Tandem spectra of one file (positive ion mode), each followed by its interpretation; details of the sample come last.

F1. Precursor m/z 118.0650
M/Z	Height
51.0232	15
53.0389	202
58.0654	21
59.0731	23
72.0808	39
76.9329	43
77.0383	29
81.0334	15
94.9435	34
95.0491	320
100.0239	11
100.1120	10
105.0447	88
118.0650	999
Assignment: Composition C8H8N+; not identified further. Observed at 552 s.

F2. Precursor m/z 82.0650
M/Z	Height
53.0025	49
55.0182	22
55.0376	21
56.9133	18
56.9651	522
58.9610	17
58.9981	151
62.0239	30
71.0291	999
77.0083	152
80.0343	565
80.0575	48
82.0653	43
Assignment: Composition C5H8N+; not identified further. This ion alone may not settle the call. Much of the strong signal is not assigned to this ion. Observed at 554 s.

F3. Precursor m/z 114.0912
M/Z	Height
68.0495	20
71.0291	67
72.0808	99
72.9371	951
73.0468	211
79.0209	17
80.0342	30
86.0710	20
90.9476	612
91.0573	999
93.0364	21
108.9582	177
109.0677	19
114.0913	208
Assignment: Composition C6H12NO+; not identified further. A better scan would help confirm this. Much of the strong signal is not assigned to this ion. Observed at 557 s.

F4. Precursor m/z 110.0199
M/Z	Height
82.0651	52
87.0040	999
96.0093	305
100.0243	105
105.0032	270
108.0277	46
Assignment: Reads as magnesium adduct ion (MgC2H4N3O+). Confidence 0.92. Observed at 556 s.

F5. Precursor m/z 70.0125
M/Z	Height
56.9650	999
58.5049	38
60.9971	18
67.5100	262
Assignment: Reads as inorganic or metal-containing ion. A better scan would help confirm this. Confidence 0.78. Observed at 560 s.

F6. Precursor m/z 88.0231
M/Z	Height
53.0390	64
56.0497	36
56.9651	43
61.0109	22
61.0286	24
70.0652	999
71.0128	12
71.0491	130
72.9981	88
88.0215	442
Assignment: No formula scored well. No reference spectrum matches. Observed at 554 s.

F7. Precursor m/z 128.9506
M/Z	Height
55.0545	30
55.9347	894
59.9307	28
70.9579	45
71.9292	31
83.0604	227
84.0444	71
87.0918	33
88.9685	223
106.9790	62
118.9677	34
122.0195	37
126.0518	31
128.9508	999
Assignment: Reads as inorganic or metal-containing ion. Confidence 0.80. Observed at 550 s.

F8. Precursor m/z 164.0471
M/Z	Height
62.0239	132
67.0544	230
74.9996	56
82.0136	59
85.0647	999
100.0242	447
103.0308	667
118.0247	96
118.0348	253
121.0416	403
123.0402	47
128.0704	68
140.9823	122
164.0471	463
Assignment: Precursor loses HNCO to 121.0416. Tentative composition C6H11ClNO2+. Confidence 0.51. Observed at 557 s.

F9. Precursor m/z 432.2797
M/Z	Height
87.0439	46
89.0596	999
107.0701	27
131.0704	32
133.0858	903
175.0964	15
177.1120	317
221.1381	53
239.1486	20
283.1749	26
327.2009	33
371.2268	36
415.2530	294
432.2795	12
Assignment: Precursor loses NH3 to 415.2530. [M+NH4]+ of C18H38O10, probably Nonaethylene glycol, OCCOCCOCCOCCOCCOCCOCCOCCOCCO. Class: Organooxygen compounds. Confidence 0.88. Observed at 552 s.
Candidates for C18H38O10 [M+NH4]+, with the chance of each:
- Nonaethylene glycol, OCCOCCOCCOCCOCCOCCOCCOCCOCCO 88%
- none of these 12%

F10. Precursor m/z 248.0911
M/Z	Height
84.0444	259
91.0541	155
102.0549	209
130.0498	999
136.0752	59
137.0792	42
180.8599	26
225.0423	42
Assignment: Tentatively N-Phenylacetylglutamic acid, O=C(O)CCC(NC(=O)Cc1ccccc1)C(=O)O or a related isomer (C13H15NO5, [M+H-H2O]+). Class: Carboxylic acids and derivatives. Confidence 0.62. Observed at 548 s.
Candidates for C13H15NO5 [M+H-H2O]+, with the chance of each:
- N-Phenylacetylglutamic acid, O=C(O)CCC(NC(=O)Cc1ccccc1)C(=O)O 44%
- none of these 56%

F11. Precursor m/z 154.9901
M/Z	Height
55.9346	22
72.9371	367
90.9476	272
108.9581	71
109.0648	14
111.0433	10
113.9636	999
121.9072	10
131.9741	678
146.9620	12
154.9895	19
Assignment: Reads as inorganic or metal-containing ion. Confidence 0.80. Observed at 557 s.

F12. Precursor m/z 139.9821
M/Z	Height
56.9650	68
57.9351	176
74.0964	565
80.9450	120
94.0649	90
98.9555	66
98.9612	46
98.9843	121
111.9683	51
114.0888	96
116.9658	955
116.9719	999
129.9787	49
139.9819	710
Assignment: Reads as inorganic or metal-containing ion. Confidence 0.80. Observed at 546 s.

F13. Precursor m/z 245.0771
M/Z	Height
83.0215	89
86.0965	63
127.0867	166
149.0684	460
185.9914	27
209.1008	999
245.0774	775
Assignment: Precursor loses HCl to 209.1008. Small ions: 127.0867 C6H11N2O+, 86.0965 C5H12N+. No formula scored well. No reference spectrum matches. Observed at 547 s.

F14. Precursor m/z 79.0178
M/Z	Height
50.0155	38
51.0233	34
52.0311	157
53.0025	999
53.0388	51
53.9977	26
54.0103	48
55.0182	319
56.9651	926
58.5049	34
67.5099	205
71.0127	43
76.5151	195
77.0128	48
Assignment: Composition C5H3O+; not identified further. This ion alone may not settle the call. Observed at 551 s.

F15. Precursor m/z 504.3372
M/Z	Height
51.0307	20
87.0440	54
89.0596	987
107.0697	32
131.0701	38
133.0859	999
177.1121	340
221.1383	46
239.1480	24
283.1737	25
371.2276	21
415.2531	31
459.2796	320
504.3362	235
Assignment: Precursor loses C2H7N to 459.2796. Tentatively CCOCCOCCOCCOCCOCCOCCOCCOCCOCCOCCO (C22H46O11, [M+NH4]+). Class: Organooxygen compounds. Confidence 0.64. Observed at 563 s.
Candidates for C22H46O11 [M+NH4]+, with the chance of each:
- CCOCCOCCOCCOCCOCCOCCOCCOCCOCCOCCO 64%
- OCCOCCOCCOCCOCCCCOCCOCCOCCOCCOCCO 3%
- none of these 33%

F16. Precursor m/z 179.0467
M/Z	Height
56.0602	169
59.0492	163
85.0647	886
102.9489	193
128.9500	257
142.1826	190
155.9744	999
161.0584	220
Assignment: Tentative composition C8H12KO2+. This ion alone may not settle the call. Observed at 555 s.

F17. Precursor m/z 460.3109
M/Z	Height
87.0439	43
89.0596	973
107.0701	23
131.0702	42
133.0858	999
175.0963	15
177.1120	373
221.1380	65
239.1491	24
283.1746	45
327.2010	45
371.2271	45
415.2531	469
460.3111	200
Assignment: Precursor loses C2H7N to 415.2531. Tentatively PEG-10EO, CCOCCOCCOCCOCCOCCOCCOCCOCCOCCO (C20H42O10, [M+NH4]+). Class: Organooxygen compounds. Confidence 0.55. Observed at 552 s.
Candidates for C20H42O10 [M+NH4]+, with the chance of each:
- PEG-10EO, CCOCCOCCOCCOCCOCCOCCOCCOCCOCCO 55%
- none of these 45%

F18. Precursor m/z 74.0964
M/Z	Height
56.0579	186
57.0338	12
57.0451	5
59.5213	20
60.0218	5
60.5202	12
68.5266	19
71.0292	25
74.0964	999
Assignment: Composition C4H12N+; not identified further. Observed at 546 s.

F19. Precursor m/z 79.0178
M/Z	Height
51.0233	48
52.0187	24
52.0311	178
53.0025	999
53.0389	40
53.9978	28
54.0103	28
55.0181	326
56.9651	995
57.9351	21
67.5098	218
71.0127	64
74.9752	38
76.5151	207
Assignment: Composition C5H3O+; not identified further. May be an in-source fragment. Observed at 559 s.

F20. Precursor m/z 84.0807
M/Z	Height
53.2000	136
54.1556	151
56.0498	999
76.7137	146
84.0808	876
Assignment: Precursor loses C2H4 to 56.0498. C5H10N+; most likely C5H9N as [M+H]+. No structure assigned. A better scan would help confirm this. Confidence 0.82. Observed at 549 s.

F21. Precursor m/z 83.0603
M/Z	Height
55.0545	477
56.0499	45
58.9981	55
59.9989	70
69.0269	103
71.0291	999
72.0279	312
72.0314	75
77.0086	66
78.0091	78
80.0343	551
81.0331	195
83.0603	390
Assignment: C4H7N2+; most likely C4H6N2 as [M+H]+. No structure assigned. Much of the strong signal is not assigned to this ion. Observed at 556 s.

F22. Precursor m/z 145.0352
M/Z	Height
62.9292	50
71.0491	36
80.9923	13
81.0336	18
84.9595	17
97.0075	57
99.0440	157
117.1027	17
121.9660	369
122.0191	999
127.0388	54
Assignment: Small ions: 99.0440 C5H7O2+. No formula scored well. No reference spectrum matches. Observed at 563 s.

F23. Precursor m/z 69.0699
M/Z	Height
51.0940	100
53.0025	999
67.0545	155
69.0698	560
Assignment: Tentative composition C5H9+. A better scan would help confirm this. Observed at 562 s.

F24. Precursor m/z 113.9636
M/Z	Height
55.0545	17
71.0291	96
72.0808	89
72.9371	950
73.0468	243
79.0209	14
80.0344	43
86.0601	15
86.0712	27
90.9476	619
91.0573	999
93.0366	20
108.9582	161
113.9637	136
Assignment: Reads as iron adduct ion (FeC2H4NO+). Confidence 0.97. Observed at 546 s.

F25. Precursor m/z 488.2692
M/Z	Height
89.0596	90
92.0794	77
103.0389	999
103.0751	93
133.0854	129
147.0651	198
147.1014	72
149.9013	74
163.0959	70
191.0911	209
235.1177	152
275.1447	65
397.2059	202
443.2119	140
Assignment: Precursor loses C2H7N to 443.2119, C3H9NO2 to 397.2059. C20H42NO12+; most likely C20H38O12 as [M+NH4]+. No structure assigned. Class: Carboxylic acids and derivatives. Confidence 0.86. Observed at 565 s.
Candidates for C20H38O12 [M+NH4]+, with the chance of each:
- CCOC(=O)COCCOCCOCCOCCOCCOCCOCCOCC(=O)O (in silico) 15%
- COC(=O)CCOCCOCCOCCOCCOCCOCCOCCOCC(=O)O 13%
- COC(=O)COCCOCCOCCOCCOCCOCCOCCOCC(=O)OC 4%
- CC(=O)OCCOCCOCCOCCOCCOCCOCCOCCOCC(=O)O 3%
- none of these 65%

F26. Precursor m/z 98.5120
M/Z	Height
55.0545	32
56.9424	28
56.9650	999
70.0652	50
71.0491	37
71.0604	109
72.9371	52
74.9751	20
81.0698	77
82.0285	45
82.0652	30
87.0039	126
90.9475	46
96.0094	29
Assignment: No formula scored well. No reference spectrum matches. Observed at 551 s.

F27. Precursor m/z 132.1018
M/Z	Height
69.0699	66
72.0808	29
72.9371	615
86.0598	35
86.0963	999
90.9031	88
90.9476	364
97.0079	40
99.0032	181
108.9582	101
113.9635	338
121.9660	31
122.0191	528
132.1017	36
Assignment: Precursor loses CH2O2 to 86.0963. Tentatively Leucine, CC(C)CC(N)C(=O)O or a related isomer (C6H13NO2, [M+H]+). Much of the strong signal is not assigned to this ion. Observed at 561 s.

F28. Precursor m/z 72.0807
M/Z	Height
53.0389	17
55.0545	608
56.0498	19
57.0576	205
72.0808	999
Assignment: Precursor loses NH3 to 55.0545. C4H10N+; most likely C4H9N as [M+H]+. No structure assigned. Confidence 0.92. Observed at 554 s.
Candidates, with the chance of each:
- Pyrrolidine, C1CCNC1 as [M+H]+ 38%
- 1-amino-2-methylpropan-2-ol, CC(C)(O)CN as [M+H-H2O]+ 5%
- none of these 57%

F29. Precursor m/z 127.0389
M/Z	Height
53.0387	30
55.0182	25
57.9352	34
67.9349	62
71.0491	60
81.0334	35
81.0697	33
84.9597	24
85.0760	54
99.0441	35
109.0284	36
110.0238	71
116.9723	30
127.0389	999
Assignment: Precursor loses H2O to 109.0284, CO to 99.0441, CH2O2 to 81.0334, C2H2O3 to 53.0387. Composition C6H7O3+; not identified further. Observed at 553 s.

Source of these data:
Sample origin: Homo sapiens
Material: plasma
Method: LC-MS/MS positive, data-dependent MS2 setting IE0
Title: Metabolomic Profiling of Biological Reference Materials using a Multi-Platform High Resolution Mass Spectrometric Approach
